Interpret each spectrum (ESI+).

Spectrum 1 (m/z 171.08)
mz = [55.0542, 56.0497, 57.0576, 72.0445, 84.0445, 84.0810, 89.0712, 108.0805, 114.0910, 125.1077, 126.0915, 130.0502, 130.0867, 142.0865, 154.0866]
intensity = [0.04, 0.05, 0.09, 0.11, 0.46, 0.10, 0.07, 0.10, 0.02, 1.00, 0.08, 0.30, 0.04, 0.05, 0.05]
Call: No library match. No confident formula. Low-mass fragments fit 108.0805 C7H10N+. Elutes at 4.9 min.

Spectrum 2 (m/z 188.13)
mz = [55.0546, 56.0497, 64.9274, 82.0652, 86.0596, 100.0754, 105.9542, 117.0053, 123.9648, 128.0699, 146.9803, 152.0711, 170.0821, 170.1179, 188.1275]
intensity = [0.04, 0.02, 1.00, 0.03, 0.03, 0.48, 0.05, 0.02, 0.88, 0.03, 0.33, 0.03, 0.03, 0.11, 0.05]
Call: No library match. No confident formula. Low-mass fragments fit 170.1179 C9H16NO2+. Elutes at 4.9 min.

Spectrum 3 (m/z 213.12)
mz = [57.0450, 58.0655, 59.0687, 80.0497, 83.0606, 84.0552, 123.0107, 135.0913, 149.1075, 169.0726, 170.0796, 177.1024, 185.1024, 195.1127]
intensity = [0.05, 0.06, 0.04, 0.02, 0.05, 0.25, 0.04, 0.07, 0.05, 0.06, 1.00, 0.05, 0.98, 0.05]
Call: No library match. No confident formula. Low-mass fragments fit 58.0655 C3H8N+, 57.0450 C2H5N2+. Elutes at 4.9 min.

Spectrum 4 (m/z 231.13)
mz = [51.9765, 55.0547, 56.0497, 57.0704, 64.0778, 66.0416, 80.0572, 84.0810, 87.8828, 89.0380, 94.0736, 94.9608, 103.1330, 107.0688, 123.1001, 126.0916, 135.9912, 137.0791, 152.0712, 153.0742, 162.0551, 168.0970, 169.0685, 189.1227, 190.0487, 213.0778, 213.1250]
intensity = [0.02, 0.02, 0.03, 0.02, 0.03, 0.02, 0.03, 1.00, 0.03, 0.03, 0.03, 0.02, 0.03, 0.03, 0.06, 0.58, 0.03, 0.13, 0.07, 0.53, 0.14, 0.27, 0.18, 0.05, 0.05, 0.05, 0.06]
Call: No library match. No confident formula. Elutes at 4.8 min.

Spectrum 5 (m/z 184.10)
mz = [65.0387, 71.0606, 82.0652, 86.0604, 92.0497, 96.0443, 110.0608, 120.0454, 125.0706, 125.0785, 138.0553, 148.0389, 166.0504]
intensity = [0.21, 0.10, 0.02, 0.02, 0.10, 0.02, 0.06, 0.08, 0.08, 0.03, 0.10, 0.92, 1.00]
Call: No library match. No confident formula. Elutes at 5.0 min.

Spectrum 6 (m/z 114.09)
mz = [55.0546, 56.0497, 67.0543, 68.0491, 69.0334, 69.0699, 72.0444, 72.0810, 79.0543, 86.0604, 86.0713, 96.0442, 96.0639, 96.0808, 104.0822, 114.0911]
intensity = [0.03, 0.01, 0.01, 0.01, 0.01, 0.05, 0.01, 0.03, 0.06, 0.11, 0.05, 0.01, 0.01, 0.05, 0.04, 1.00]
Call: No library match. No confident formula. Low-mass fragments fit 96.0808 C6H10N+, 86.0713 C3H8N3+, 86.0604 C4H8NO+, 72.0810 C4H10N+, 72.0444 C3H6NO+, 69.0699 C5H9+, 69.0334 C4H5O+, 68.0491 C4H6N+, 67.0543 C5H7+, 56.0497 C3H6N+, 55.0546 C4H7+. Elutes at 4.9 min.

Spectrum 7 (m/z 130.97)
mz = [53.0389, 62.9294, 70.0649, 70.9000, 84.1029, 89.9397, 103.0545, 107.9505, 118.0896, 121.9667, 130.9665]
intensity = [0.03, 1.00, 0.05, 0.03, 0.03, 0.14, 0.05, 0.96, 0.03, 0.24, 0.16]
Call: Likely inorganic or metal-containing ion. Elutes at 4.9 min.

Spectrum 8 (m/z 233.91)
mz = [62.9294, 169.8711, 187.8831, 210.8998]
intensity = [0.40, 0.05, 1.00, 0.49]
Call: Likely inorganic or metal-containing ion. Elutes at 5.0 min.

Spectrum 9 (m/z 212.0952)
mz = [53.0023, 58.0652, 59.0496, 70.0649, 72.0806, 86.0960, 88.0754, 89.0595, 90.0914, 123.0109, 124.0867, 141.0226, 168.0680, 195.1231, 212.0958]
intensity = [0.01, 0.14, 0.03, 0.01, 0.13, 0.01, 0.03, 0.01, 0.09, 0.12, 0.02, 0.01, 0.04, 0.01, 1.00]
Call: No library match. No confident formula. Low-mass fragments fit 124.0867 C6H10N3+, 90.0914 C4H12NO+, 89.0595 C4H9O2+, 88.0754 C4H10NO+, 72.0806 C4H10N+, 59.0496 C3H7O+, 58.0652 C3H8N+. Elutes at 4.8 min.

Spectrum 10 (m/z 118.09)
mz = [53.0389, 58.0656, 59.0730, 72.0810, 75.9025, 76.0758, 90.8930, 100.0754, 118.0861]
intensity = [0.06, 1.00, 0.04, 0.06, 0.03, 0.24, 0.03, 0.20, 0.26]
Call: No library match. No confident formula. Elutes at 5.0 min.

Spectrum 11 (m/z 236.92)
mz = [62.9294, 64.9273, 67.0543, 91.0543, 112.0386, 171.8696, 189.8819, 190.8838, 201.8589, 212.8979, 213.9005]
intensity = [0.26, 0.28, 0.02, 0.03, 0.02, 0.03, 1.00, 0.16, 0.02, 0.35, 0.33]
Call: Likely inorganic or metal-containing ion. Elutes at 4.9 min.

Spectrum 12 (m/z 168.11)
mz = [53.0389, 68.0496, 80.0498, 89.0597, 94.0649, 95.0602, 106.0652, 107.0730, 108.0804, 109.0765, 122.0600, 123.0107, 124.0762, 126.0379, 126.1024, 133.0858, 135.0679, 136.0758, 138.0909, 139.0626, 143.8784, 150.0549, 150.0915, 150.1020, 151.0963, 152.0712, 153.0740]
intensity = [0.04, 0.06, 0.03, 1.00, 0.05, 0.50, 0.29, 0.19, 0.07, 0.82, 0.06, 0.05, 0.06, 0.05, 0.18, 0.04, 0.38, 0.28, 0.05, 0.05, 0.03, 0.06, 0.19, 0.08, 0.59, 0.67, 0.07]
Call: Tentative composition C10H15O2+. The selected precursor is its M+1 isotope peak. Elutes at 4.9 min.

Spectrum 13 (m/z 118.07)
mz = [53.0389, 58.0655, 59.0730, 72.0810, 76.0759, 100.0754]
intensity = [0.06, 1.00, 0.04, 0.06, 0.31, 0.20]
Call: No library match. No confident formula. Low-mass fragments fit 72.0810 C4H10N+, 58.0655 C3H8N+. Elutes at 5.0 min.

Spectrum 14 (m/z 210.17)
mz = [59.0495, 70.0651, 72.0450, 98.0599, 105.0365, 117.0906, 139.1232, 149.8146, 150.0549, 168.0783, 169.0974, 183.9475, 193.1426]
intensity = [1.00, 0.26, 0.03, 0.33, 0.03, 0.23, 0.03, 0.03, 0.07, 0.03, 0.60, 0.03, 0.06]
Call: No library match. No confident formula. Elutes at 4.9 min.

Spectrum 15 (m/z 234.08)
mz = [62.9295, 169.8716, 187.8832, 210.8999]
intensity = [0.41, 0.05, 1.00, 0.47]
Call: Likely inorganic or metal-containing ion. Elutes at 5.0 min.

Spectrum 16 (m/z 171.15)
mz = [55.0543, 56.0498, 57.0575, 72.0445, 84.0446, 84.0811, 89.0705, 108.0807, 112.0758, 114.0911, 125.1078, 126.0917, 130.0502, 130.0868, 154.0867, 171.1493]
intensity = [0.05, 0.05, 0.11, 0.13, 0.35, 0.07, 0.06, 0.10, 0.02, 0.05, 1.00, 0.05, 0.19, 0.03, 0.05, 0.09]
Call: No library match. No confident formula. Low-mass fragments fit 126.0917 C7H12NO+, 125.1078 C7H13N2+, 114.0911 C6H12NO+, 89.0705 C3H9N2O+, 84.0811 C5H10N+, 84.0446 C4H6NO+, 72.0445 C3H6NO+, 55.0543 C4H7+. Elutes at 5.0 min.

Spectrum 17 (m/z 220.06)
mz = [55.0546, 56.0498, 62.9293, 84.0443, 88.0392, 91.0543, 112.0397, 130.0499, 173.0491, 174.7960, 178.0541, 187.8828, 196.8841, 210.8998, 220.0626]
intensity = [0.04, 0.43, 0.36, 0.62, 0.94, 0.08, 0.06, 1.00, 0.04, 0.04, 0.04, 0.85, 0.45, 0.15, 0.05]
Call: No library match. No confident formula. Low-mass fragments fit 130.0499 C5H8NO3+, 112.0397 C5H6NO2+, 91.0543 C7H7+, 88.0392 C3H6NO2+, 84.0443 C4H6NO+, 56.0498 C3H6N+. Elutes at 4.9 min.

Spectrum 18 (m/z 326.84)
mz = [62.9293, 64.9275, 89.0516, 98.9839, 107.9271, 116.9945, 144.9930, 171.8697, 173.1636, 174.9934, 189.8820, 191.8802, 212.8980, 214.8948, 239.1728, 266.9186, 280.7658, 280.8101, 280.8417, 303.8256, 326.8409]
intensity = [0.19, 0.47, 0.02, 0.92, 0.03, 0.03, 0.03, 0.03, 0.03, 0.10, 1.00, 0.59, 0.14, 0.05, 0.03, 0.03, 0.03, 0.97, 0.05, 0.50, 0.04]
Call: Likely inorganic or metal-containing ion. Elutes at 4.9 min.

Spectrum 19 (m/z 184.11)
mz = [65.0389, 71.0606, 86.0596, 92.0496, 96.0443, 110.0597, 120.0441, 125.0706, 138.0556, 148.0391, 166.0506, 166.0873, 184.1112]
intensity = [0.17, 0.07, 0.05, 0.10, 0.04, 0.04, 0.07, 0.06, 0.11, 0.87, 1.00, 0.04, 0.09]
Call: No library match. No confident formula. Low-mass fragments fit 92.0496 C6H6N+, 71.0606 C3H7N2+, 65.0389 C5H5+. Elutes at 5.0 min.

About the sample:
Organism: Homo sapiens
Instrument: Q Exactive
Clinical group: resistant hypertension patients
Extract: chloroform/methanol/water (1:3:1)
Material: urine
Method: pHILIC, Q Exactive, positive mode MS/MS
Smoking: NonSmoker
Project: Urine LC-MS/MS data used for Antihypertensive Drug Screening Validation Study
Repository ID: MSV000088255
